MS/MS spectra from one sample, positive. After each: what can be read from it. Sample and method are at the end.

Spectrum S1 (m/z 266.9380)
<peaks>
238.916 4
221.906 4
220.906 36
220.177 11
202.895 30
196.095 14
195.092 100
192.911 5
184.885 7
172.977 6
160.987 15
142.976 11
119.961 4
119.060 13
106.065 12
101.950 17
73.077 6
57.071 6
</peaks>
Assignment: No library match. No confident formula. Retention 2862 s.

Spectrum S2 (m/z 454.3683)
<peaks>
220.178 17
219.174 100 C15H23O+
213.122 3
212.118 2
133.086 7
121.101 2
109.101 2
95.086 4
89.060 11
81.070 3
</peaks>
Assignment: Tentative composition C30H48NO2+. Retention 2858 s.

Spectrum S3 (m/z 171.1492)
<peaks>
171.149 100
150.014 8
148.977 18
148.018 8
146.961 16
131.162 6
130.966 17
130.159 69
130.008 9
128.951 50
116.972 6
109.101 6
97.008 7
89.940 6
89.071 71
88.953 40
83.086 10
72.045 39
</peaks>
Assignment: Ion C9H19N2O+, likely [M+H]+ of C9H18N2O; structure open. Retention 2860 s.

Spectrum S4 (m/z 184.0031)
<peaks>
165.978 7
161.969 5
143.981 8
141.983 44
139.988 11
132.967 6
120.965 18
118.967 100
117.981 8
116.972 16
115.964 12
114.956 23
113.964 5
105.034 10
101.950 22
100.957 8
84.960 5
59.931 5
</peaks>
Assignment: Likely inorganic or metal-containing ion. Retention 2855 s.

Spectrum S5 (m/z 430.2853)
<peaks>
430.285 5 C28H36N3O+ precursor
220.177 17
219.174 100 C15H23O+
213.121 10
212.118 69 C13H14N3+
</peaks>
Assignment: Tentative composition C28H36N3O+. Retention 2864 s.
Candidates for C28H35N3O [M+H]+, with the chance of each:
  CC(C)(C)c1cc(CNC(=Nc2ccccc2)Nc2ccccc2)cc(C(C)(C)C)c1O (in silico): 0.13
  not listed: 0.87

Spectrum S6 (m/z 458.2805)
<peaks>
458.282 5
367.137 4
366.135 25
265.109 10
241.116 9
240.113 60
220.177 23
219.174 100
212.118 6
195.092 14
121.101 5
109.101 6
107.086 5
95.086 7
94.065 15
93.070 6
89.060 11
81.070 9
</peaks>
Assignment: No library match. No confident formula. Low-mass fragments fit 109.101 C8H13+, 95.086 C7H11+, 94.065 C6H8N+, 93.070 C7H9+, 89.060 C4H9O2+, 81.070 C6H9+. Retention 2857 s.

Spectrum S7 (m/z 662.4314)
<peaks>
496.270 3
495.266 19
445.266 7
444.264 26
439.204 9
351.209 3
339.206 4
234.157 4
233.153 36 C15H21O2+
220.177 14
219.174 100 C15H23O+
212.118 19
123.117 3
121.101 3
109.101 4
95.086 5 C7H11+
89.060 3
81.070 4 C6H9+
</peaks>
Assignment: Tentative composition C30H64NO14+. This spectrum alone may not be enough to confirm it. Retention 2857 s.
Candidates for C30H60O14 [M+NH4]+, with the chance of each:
  C=CCOCCOCCOCCOCCOCCOCCOCCOCCOCCOCCOCCOCCOCCOC: 0.11
  not listed: 0.89

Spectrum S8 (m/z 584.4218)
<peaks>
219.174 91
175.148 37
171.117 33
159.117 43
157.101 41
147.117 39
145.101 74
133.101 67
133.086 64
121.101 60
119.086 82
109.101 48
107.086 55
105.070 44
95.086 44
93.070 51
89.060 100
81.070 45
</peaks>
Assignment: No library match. No confident formula. Low-mass fragments fit 171.117 C13H15+, 159.117 C12H15+, 157.101 C12H13+, 147.117 C11H15+, 145.101 C11H13+, 133.101 C10H13+, 133.086 C6H13O3+, 121.101 C9H13+, 119.086 C9H11+, 109.101 C8H13+, 107.086 C8H11+, 105.070 C8H9+, 95.086 C7H11+, 93.070 C7H9+, 89.060 C4H9O2+, 81.070 C6H9+. Commonly read as 133.086 (polyethylene glycol unit), 89.060 (polyethylene glycol unit), though other structures fit. Retention 2860 s.

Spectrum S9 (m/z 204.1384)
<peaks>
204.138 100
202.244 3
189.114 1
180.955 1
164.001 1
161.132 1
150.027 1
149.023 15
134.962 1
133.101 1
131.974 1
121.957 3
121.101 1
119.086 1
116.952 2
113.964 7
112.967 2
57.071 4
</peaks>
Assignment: Tentative composition C13H18NO+. Retention 2861 s.

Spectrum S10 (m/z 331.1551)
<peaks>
331.154 8 C20H19N4O+ precursor
239.100 3
238.097 19 C14H12N3O+ (C6H7N lost)
213.121 13
212.118 100 C13H14N3+
195.092 13 C13H11N2+
137.071 10 C7H9N2O+
136.087 3
120.064 3
119.060 35 C7H7N2+
116.053 5
98.985 43
95.086 3
94.066 33 C6H8N+
88.022 5
84.960 5
81.070 3
57.071 3
</peaks>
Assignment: Tentative composition C20H19N4O+. Class: Benzene and substituted derivatives. Retention 2862 s.
Candidates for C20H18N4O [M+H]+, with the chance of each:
  1-(N,N'-diphenylcarbamimidoyl)-3-phenylurea, O=C(NC(=Nc1ccccc1)Nc1ccccc1)Nc1ccccc1: 0.34
  not listed: 0.66

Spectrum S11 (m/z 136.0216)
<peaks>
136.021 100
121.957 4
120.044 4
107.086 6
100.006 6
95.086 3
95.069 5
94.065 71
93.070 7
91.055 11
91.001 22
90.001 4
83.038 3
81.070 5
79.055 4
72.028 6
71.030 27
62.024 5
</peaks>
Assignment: Tentative composition C7H6NS+. This spectrum alone may not be enough to confirm it. Some main peaks are unassigned, so the spectrum may be mixed. Retention 2860 s.

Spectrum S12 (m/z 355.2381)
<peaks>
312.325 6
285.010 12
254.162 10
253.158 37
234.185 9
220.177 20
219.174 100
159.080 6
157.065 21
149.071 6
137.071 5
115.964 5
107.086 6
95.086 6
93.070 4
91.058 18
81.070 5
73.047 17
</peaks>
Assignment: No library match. No confident formula. Low-mass fragments fit 159.080 C11H11O+, 107.086 C8H11+, 95.086 C7H11+. Retention 2859 s.

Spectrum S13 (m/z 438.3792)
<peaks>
351.184 12
333.174 28
332.179 12
331.179 13
315.163 16
239.148 13 C10H23O6+
219.174 14 C15H23O+
191.001 16
189.022 9
189.005 10
179.000 10
175.006 17
173.010 13
160.990 11
133.086 60
95.086 12 C7H11+
89.060 100
81.070 12 C6H9+
</peaks>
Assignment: Tentative composition C23H52NO6+. This spectrum alone may not be enough to confirm it. Retention 2858 s.
Candidates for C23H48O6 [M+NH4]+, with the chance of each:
  2-[2-[2-[2-(2-tridecoxyethoxy)ethoxy]ethoxy]ethoxy]ethanol, CCCCCCCCCCCCCOCCOCCOCCOCCOCCO: 0.10
  CCCCCCCCCCCC(C)OCCOCCOCCOCCOCCO (in silico): 0.06
  not listed: 0.84

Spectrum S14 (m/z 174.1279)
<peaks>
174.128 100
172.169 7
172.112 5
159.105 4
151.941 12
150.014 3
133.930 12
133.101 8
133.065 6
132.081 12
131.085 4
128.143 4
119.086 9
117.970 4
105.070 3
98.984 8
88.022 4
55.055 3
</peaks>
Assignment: Tentative composition C12H16N+. Retention 2863 s.

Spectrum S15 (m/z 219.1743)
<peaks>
219.174 100 C15H23O+ precursor
205.158 1
204.146 2
203.143 12 C14H19O+ (CH4 lost)
135.926 1
</peaks>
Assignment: Ion C15H23O+, likely [M+H]+ of C15H22O; structure open. Retention 2859 s.
Candidates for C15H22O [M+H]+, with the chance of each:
  3,4,4a,8,8-pentamethyl-6,7-dihydro-5H-naphthalen-2-one, CC1=C(C)C2(C)CCCC(C)(C)C2=CC1=O: 0.09
  2,2,3,4,5,6,7-heptamethyl-4H-1-benzofuran, CC1=C2OC(C)(C)C(C)=C2C(C)C(C)=C1C: 0.04
  not listed: 0.87

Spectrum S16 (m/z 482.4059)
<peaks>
283.175 5 C12H27O7+
266.127 4
265.108 6
219.174 30 C15H23O+
195.123 3
177.112 10
134.090 4
133.086 63
123.117 4
109.101 3
97.101 3
95.086 5 C7H11+
89.060 100
85.101 3
81.070 5 C6H9+
71.086 6 C5H11+
69.070 3
57.070 7 C4H9+
</peaks>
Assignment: Ion C25H56NO7+, likely [M+NH4]+ of C25H52O7; structure open. Class: Organooxygen compounds. Retention 2857 s.
Candidates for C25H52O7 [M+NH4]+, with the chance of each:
  CCCCCCCCCCCCCOCCOCCOCCOCCOCCOCCO: 0.14
  CCCCCCCCCCCC(C)OCCOCCOCCOCCOCCOCCO (in silico): 0.08
  not listed: 0.78

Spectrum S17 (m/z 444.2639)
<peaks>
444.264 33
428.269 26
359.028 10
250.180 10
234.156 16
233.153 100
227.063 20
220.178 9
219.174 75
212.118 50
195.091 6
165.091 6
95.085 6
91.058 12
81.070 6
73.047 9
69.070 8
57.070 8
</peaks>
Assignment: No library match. No confident formula. Low-mass fragments fit 95.085 C7H11+, 81.070 C6H9+, 69.070 C5H9+, 57.070 C4H9+. Retention 2860 s.

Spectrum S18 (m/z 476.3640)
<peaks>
476.363 31 C31H46N3O+ precursor
254.284 6 C17H36N+
219.174 4 C15H23O+
213.121 16
212.118 100 C13H14N3+
196.095 4
195.092 23 C13H11N2+
119.061 11 C7H7N2+
109.101 2
95.086 4 C7H11+
94.066 6 C6H8N+
83.086 2
81.070 3
</peaks>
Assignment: Tentative composition C31H46N3O+. Retention 2864 s.

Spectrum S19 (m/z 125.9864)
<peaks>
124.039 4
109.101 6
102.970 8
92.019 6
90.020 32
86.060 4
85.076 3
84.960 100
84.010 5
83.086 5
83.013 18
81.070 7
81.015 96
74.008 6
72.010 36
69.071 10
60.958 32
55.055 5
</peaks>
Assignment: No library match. No confident formula. Retention 2862 s.

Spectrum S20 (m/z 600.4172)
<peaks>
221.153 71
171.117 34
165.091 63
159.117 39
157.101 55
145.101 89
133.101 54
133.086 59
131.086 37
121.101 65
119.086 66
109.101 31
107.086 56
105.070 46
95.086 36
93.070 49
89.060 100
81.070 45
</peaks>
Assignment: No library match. No confident formula. Low-mass fragments fit 171.117 C13H15+, 165.091 C10H13O2+, 159.117 C12H15+, 157.101 C12H13+, 145.101 C11H13+, 133.101 C10H13+, 133.086 C6H13O3+, 131.086 C10H11+, 121.101 C9H13+, 119.086 C9H11+, 109.101 C8H13+, 107.086 C8H11+, 105.070 C8H9+, 95.086 C7H11+, 93.070 C7H9+, 89.060 C4H9O2+, 81.070 C6H9+. Commonly read as 133.086 (polyethylene glycol unit), 89.060 (polyethylene glycol unit), though other structures fit. Retention 2856 s.

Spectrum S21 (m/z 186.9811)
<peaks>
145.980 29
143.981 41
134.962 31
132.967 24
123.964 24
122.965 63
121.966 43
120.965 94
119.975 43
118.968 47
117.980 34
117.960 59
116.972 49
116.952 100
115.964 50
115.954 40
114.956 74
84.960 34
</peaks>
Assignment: Likely inorganic or metal-containing ion. Retention 2857 s.

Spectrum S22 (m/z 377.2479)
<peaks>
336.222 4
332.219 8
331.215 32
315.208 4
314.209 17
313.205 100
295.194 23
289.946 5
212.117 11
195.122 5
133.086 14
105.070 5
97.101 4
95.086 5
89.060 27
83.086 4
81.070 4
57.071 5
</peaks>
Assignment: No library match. No confident formula. Low-mass fragments fit 133.086 C6H13O3+, 89.060 C4H9O2+. Commonly read as 89.060 (polyethylene glycol unit), though other structures fit. Retention 2855 s.

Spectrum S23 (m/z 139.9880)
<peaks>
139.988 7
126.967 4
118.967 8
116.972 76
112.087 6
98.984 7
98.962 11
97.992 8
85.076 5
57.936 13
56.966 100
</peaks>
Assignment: Likely inorganic or metal-containing ion. Retention 2856 s.

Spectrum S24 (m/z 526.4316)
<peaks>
310.154 15
292.144 4
219.174 44 C15H23O+
212.118 5
177.112 8
133.086 57
121.101 5 C9H13+
109.101 5 C8H13+
105.070 5 C8H9+
95.086 7 C7H11+
93.070 6 C7H9+
90.064 5
89.060 100
87.044 4 C4H7O2+
85.065 4 C5H9O+
81.070 5 C6H9+
71.086 5 C5H11+
57.070 5 C4H9+
</peaks>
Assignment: Tentative composition C27H60NO8+. This spectrum alone may not be enough to confirm it. Retention 2859 s.
Candidates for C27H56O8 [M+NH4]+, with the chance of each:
  CCCCCCCCCCCCCOCCOCCOCCOCCOCCOCCOCCO: 0.11
  CC(C)CCCCCCCCCCOCCOCCOCCOCCOCCOCCOCCO: 0.09
  not listed: 0.80

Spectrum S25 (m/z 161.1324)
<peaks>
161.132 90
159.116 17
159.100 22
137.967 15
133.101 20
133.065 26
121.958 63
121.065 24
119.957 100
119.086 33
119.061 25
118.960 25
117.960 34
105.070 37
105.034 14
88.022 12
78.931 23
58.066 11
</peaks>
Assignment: The ion is C12H17+. May be an in-source fragment. Some main peaks are unassigned, so the spectrum may be mixed. Retention 2861 s.

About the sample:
Sample origin: Nelumbo nucifera
Acquired on: Q Exactive
Study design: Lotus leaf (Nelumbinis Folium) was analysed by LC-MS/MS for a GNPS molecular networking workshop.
Method: Q Exactive
Material: leaf
Study: Workshop molecular network
Accession: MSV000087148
